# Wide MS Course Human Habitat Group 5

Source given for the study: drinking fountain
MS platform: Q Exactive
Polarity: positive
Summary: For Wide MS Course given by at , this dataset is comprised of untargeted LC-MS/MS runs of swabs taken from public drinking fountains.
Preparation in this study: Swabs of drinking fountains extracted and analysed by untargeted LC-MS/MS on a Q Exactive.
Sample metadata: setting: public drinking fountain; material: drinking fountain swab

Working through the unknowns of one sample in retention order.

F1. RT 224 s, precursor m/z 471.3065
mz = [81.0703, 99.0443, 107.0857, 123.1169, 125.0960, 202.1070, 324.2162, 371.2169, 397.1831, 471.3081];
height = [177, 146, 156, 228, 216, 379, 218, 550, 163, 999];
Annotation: By mass alone: 123.1169 C9H15+, 107.0857 C8H11+, 99.0443 C5H7O2+, 81.0703 C6H9+. Formula candidates: C24H43N2O7+ (91% of fragment height). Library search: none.

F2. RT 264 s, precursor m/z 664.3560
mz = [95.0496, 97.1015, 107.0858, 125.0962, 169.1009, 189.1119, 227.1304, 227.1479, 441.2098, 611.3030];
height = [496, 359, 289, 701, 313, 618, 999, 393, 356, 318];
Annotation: Best ion formula, uncertain: C31H54NO14+.
Peaks: 95.0496 C6H7O+ | 97.1015 C7H13+ | 107.0858 C8H11+ | 169.1009 C13H13+ | 189.1119 C9H17O4+ | 227.1304 C15H17NO+•

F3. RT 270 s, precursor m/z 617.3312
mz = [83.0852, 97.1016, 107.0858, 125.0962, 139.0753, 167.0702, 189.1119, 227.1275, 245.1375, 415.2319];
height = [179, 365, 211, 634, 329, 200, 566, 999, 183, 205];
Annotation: Formula candidates: C34H49O10+ (96% of fragment height). If right, neutral C34H48O10, [M+H]+. If C34H49O10+: peaks explained: 415.2319 C21H35O8+, 245.1375 C12H21O5+, 227.1275 C12H19O4+, 189.1119 C9H17O4+, 167.0702 C9H11O3+, 139.0753 C8H11O2+, 107.0858 C8H11+, 97.1016 C7H13+, 83.0852 C6H11+. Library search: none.

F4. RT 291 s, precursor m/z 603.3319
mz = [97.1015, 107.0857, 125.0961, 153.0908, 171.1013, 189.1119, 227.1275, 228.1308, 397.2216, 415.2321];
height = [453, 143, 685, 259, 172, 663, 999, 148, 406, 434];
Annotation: By mass alone: 171.1013 C9H15O3+, 107.0857 C8H11+, 97.1015 C7H13+. No confident formula. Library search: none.

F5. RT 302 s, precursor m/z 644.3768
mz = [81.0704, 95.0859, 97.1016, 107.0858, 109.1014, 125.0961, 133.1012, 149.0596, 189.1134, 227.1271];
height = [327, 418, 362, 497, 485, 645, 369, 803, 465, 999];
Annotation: Best ion formula, uncertain: C29H59NO12P+. This spectrum alone may not be enough to confirm it.
Chance of each structure for C29H58NO12P [M+H]+: CCCCCCCCCCCCCCCCCC(=O)OCC(O)COP(=O)(O)OCCNCC1(O)OCC(O)C(O)C1O (0.17) | CCCCCCCCCCCCCCCCCC(=O)OC(CO)COP(=O)(O)OCCNCC1(O)OCC(O)C(O)C1O (0.09) | something else (0.74)
Peaks: 81.0704 C6H9+ | 95.0859 C7H11+ | 97.1016 C7H13+ | 107.0858 C8H11+ | 109.1014 C8H13+ | 149.0596 C9H9O2+ | 227.1271 C12H19O4+

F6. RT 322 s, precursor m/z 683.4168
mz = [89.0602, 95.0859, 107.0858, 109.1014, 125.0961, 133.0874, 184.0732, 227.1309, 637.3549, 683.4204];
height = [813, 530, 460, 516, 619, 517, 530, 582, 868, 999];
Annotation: By mass alone: 109.1014 C8H13+, 107.0858 C8H11+, 95.0859 C7H11+, 89.0602 C4H9O2+. Possible markers: 89.0602 (polyethylene glycol unit). No confident formula. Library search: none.

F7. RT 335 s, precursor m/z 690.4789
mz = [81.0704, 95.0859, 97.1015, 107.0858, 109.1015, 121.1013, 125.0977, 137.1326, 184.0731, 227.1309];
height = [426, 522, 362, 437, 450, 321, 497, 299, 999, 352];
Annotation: By mass alone: 137.1326 C10H17+, 109.1015 C8H13+, 107.0858 C8H11+, 97.1015 C7H13+, 95.0859 C7H11+, 81.0704 C6H9+. No confident formula. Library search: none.

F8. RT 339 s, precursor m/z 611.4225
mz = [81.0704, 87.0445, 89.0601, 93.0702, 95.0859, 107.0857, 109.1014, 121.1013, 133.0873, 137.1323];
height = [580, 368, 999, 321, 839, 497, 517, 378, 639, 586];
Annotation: By mass alone: 137.1323 C10H17+, 109.1014 C8H13+, 107.0857 C8H11+, 95.0859 C7H11+, 93.0702 C7H9+, 89.0601 C4H9O2+, 87.0445 C4H7O2+, 81.0704 C6H9+. Possible markers: 89.0601 (polyethylene glycol unit). No confident formula. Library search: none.

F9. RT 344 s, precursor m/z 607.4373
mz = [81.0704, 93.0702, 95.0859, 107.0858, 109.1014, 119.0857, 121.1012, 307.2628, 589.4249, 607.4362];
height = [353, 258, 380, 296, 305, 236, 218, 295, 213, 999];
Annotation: By mass alone: 119.0857 C9H11+, 109.1014 C8H13+, 107.0858 C8H11+, 95.0859 C7H11+, 93.0702 C7H9+, 81.0704 C6H9+. No confident formula. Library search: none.

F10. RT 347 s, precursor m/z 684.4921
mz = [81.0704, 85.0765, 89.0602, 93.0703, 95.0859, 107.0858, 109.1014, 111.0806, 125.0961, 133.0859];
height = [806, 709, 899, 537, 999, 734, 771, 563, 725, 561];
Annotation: By mass alone: 111.0806 C7H11O+, 109.1014 C8H13+, 107.0858 C8H11+, 95.0859 C7H11+, 93.0703 C7H9+, 89.0602 C4H9O2+, 85.0765 C4H9N2+, 81.0704 C6H9+. Possible markers: 89.0602 (polyethylene glycol unit). No confident formula. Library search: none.

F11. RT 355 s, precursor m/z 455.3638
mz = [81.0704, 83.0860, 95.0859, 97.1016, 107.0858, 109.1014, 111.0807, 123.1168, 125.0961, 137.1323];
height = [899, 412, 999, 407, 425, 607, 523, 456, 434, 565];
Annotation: Formula candidates: C29H47N2O2+ (96% of fragment height). If right, neutral C29H46N2O2, [M+H]+. If C29H47N2O2+: main product ions: 137.1323 C10H17+, 123.1168 C9H15+, 111.0807 C7H11O+, 109.1014 C8H13+, 107.0858 C8H11+, 97.1016 C7H13+, 95.0859 C7H11+, 83.0860 C6H11+, 81.0704 C6H9+. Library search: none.

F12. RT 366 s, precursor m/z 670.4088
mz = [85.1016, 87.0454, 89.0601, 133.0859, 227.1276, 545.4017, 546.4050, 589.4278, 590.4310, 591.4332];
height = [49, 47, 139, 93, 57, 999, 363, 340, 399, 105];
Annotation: By mass alone: 89.0601 C4H9O2+. No confident formula. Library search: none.

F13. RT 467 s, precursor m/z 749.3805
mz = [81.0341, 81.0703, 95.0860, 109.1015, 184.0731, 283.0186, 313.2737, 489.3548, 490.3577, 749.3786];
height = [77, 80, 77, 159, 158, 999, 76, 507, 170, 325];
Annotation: Tentatively the lipid PI O-25:2;O2 (C34H63O14P, [M+Na]+).
Peaks: 81.0341 C5H5O+ | 81.0703 C6H9+ | 95.0860 C7H11+ | 109.1015 C8H13+ | 184.0731 C9H12O4+• | 283.0186 C6H13NaO9P+ | 313.2737 C19H37O3+ | 489.3548 C28H50NaO5+ | 749.3786 C34H63NaO14P+ (precursor)
